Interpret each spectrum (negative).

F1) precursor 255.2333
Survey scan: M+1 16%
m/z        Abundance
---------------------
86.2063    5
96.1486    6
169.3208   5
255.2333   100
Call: Ion formula C16H31O2-; adduct and structure open. A better scan would help confirm this. Eluted at 13.1 min. CE 77.

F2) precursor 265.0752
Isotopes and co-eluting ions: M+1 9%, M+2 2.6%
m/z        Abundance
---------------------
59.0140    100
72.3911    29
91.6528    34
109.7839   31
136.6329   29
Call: Tentative composition C10H17O6S-. A better scan would help confirm this. Some main peaks are unassigned, so the spectrum may be mixed. Eluted at 13.2 min. CE 77.

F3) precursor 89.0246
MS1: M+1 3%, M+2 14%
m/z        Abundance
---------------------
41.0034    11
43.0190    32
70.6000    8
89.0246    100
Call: Ion formula C3H5O3-; adduct and structure open. (p = 1.00). Eluted at 13.1 min. CE 77.
Fragment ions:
- 89.0246 = C3H5O3- (precursor)
- 43.0190 = C2H3O-
- 41.0034 = C2HO-

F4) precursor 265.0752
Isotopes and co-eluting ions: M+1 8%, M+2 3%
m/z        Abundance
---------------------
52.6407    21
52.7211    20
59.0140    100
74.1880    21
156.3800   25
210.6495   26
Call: Tentative composition C10H17O6S-. A better scan would help confirm this. Some main peaks are unassigned, so the spectrum may be mixed. Eluted at 13.2 min. CE 77.

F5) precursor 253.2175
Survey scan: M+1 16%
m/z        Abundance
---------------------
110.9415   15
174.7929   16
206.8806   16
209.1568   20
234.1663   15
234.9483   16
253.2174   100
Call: Tentative composition C16H29O2-. Eluted at 13.2 min. CE 77.

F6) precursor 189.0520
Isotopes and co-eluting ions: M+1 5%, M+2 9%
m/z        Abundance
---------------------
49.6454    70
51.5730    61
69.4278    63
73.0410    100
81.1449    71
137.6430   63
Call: Ion formula C6H9N2O5-; adduct and structure open. A better scan would help confirm this. Some main peaks are unassigned, so the spectrum may be mixed. Eluted at 13.2 min. CE 77.

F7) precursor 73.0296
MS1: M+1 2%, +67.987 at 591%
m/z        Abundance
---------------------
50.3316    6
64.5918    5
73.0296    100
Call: Tentative composition C3H5O2-. A better scan would help confirm this. Eluted at 13.2 min. CE 77.

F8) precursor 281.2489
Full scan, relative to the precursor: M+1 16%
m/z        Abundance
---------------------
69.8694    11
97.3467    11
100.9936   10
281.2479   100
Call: Tentative composition C18H33O2-. A better scan would help confirm this. Eluted at 13.2 min. CE 77.

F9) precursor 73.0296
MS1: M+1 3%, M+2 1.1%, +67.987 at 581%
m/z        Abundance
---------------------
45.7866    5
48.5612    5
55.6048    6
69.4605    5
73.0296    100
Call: Ion formula C3H5O2-; adduct and structure open. A better scan would help confirm this. Eluted at 13.3 min. CE 77.

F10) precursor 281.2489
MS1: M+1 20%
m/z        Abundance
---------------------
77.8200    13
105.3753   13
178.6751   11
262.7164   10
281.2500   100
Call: Ion formula C18H33O2-; adduct and structure open. A better scan would help confirm this. Eluted at 13.2 min. CE 77.

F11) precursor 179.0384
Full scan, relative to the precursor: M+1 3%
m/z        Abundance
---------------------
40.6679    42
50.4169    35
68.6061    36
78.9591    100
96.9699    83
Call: Tentative composition C6H11O4S-. A better scan would help confirm this. Some main peaks are unassigned, so the spectrum may be mixed. Eluted at 13.2 min. CE 77.

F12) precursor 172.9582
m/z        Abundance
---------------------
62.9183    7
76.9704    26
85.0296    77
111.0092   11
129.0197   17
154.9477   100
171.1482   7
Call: Reads as inorganic or metal-containing ion. (p = 0.80) The spectrum may be mixed. Eluted at 13.1 min. CE 77.

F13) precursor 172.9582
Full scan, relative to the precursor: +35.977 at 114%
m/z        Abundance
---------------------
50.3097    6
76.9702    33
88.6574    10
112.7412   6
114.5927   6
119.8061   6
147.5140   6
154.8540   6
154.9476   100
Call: Tentative composition C2H5O5S2-. A better scan would help confirm this. (p = 0.88). Eluted at 13.2 min. CE 77.
Fragment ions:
- 154.9476 = C2H3O4S2-
- 76.9702 = CHO2S-

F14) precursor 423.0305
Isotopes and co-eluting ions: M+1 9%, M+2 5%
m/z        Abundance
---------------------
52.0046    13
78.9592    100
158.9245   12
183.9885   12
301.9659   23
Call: [M-H]- of C12H18N4O7P2S; best candidate, uncertain: Thiamine pyrophosphate, Cc1ncc(C[n+]2csc(CCOP(=O)([O-])OP(=O)(O)O)c2C)c(N)n1. (p = 0.51). Eluted at 13.3 min. CE 77.
Fragment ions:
- 301.9659 = C6H10NO7P2S-
- 78.9592 = O3P-
Chance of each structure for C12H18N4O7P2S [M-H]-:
- Thiamine pyrophosphate, Cc1ncc(C[n+]2csc(CCOP(=O)([O-])OP(=O)(O)O)c2C)c(N)n1 (51%)
- CC1=C(CCOP(=O)(O)OP(=O)(O)O)SC2Nc3nc(C)ncc3CN12 (4%)
- none of these (45%)

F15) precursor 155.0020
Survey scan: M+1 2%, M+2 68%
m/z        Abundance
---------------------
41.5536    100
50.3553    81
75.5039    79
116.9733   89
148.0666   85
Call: Tentative composition C3H7O5S-. A better scan would help confirm this. Some main peaks are unassigned, so the spectrum may be mixed. Eluted at 13.1 min. CE 77.

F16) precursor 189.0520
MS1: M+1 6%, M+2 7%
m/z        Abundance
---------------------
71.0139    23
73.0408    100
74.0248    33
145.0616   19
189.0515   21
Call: Tentatively Glycyl-dl-aspartic acid, NCC(=O)NC(CC(=O)O)C(=O)O or a related isomer (C6H10N2O5, [M-H]-). Class: Carboxylic acids and derivatives. (p = 0.56). Eluted at 13.1 min. CE 77.
Fragment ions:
- 189.0515 = C6H9N2O5- (precursor)
- 145.0616 = C5H9N2O3-
- 74.0248 = C2H4NO2-
- 73.0408 = C2H5N2O-
- 71.0139 = C3H3O2-
Chance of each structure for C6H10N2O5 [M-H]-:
- Glycyl-dl-aspartic acid, NCC(=O)NC(CC(=O)O)C(=O)O (56%)
- 2-[(2-amino-2-oxoethyl)amino]butanedioic acid, NC(=O)CNC(CC(=O)O)C(=O)O (4%)
- NC(CC(=O)O)C(=O)NCC(=O)O (4%)
- none of these (36%)

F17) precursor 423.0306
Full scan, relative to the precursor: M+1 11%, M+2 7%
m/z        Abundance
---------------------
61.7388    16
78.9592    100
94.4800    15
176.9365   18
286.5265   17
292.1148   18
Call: Thiamine pyrophosphate, Cc1ncc(C[n+]2csc(CCOP(=O)([O-])OP(=O)(O)O)c2C)c(N)n1; C12H18N4O7P2S, [M-H]-. No standard was run. (p = 0.95). Eluted at 13.2 min. CE 77.
Fragment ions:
- 78.9592 = O3P- metaphosphate
Chance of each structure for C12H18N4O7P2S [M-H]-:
- Thiamine pyrophosphate, Cc1ncc(C[n+]2csc(CCOP(=O)([O-])OP(=O)(O)O)c2C)c(N)n1 (95%)
- none of these (5%)

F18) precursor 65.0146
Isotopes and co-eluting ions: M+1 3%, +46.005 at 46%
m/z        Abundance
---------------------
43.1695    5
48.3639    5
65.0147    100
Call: Ion formula C3HN2-; adduct and structure open. A better scan would help confirm this. Eluted at 13.1 min. CE 77.

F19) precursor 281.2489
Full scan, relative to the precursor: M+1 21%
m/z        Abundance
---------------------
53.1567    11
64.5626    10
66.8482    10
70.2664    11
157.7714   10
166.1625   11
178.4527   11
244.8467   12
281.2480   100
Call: Ion formula C18H33O2-; adduct and structure open. A better scan would help confirm this. Eluted at 13.1 min. CE 77.

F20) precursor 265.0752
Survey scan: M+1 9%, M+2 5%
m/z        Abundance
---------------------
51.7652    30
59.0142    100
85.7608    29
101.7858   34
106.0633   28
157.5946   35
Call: Tentative composition C10H17O6S-. A better scan would help confirm this. Some main peaks are unassigned, so the spectrum may be mixed. Eluted at 13.1 min. CE 77.

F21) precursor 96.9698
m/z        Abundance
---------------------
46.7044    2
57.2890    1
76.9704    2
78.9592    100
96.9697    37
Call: Ion formula CH2ClO3-; adduct and structure open. A better scan would help confirm this. (p = 0.92). Eluted at 13.1 min. CE 77.
Fragment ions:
- 96.9697 = CH2ClO3- (precursor)
- 78.9592 = CClO2-
Chance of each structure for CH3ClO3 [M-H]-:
- chloromethanetriol, OC(O)(O)Cl (22%)
- none of these (78%)

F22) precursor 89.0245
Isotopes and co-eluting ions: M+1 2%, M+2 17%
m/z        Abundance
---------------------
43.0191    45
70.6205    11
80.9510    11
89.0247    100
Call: Ion formula C3H5O3-; adduct and structure open. A better scan would help confirm this. (p = 0.98). Eluted at 13.2 min. CE 77.
Fragment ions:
- 89.0247 = C3H5O3- (precursor)
- 43.0191 = C2H3O-

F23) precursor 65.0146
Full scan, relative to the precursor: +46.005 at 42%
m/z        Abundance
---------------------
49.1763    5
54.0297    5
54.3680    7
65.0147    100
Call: Ion formula C3HN2-; adduct and structure open. A better scan would help confirm this. Eluted at 13.1 min. CE 77.

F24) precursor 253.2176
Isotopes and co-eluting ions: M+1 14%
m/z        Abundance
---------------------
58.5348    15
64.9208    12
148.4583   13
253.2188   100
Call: Ion formula C16H29O2-; adduct and structure open. A better scan would help confirm this. Eluted at 13.1 min. CE 77.

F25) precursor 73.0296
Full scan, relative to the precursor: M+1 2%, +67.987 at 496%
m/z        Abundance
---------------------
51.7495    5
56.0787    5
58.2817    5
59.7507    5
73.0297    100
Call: Ion formula C3H5O2-; adduct and structure open. A better scan would help confirm this. Eluted at 13.1 min. CE 77.

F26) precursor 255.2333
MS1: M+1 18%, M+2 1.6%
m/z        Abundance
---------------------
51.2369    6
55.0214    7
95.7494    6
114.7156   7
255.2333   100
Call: Ion formula C16H31O2-; adduct and structure open. A better scan would help confirm this. Eluted at 13.1 min. CE 77.

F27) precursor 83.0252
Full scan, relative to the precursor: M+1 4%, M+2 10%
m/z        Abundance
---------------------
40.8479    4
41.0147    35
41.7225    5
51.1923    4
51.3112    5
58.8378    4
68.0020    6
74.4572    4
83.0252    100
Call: C3H3N2O-; most likely C3H4N2O as [M-H]-. No structure assigned. (p = 0.98). Eluted at 13.2 min. CE 77.
Fragment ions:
- 83.0252 = C3H3N2O- (precursor)
- 68.0020 = C2N2O-•
Chance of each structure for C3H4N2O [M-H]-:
- N-cyanoacetamide, CC(=O)NC#N (43%)
- none of these (57%)

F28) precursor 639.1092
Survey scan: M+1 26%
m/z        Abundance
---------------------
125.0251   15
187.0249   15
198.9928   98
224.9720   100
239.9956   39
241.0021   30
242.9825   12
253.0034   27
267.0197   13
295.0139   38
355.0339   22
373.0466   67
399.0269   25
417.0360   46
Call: Tentative composition C26H23N8O8S2-. A better scan would help confirm this. (p = 0.70). Eluted at 13.1 min. CE 77.
Fragment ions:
- 241.0021 = C6H9O8S-
- 125.0251 = C6H5O3-

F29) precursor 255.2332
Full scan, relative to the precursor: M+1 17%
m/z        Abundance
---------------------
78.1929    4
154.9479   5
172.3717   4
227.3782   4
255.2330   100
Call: Ion formula C16H31O2-; adduct and structure open. A better scan would help confirm this. Eluted at 13.3 min. CE 77.

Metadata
Sample origin: Escherichia coli
Instrument: Thermo Orbitrap Exploris 240
Dose: 4x MIC
Time: 2 h
Strain: clinical isolate
Material: bacterial cell pellet
Project: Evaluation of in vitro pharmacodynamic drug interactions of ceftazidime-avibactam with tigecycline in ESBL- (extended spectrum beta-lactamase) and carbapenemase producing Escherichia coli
